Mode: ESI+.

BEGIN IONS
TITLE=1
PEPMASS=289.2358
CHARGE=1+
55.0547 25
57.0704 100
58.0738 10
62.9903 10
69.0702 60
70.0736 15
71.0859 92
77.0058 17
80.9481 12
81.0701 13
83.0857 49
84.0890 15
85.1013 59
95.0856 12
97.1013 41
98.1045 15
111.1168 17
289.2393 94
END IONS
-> Low-mass fragments fit 71.0859 C5H11+, 69.0702 C5H9+, 57.0704 C4H9+. Retention time: 5.1 min.

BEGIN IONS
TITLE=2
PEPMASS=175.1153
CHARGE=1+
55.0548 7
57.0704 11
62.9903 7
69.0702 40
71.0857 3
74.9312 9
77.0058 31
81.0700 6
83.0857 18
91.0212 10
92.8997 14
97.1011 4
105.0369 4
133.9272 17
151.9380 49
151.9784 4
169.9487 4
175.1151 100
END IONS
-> Tentative composition C9H19OS+. Estimated probability 0.55. Retention time: 5.1 min.
Candidates for C9H18OS [M+H]+, with the chance of each: CCCCCCCCC=S=O (in silico) (0.13); something else (0.87)

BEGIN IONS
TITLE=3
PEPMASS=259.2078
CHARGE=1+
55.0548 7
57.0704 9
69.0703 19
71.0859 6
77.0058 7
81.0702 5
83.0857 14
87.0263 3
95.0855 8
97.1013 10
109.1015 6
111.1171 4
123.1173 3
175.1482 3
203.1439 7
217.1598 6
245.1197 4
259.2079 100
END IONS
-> Tentative composition C15H31OS+. Estimated probability 0.59. Retention time: 5.1 min.

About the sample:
Source given for the study: environmental samples
Instrument: Q Exactive
Preparation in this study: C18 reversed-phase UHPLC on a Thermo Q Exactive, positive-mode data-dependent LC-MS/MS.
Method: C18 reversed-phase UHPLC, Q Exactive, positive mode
Study: EMP 500 Metabolomics
Tags: EMP500, Earth Microbiome Project, Metabolomics
MassIVE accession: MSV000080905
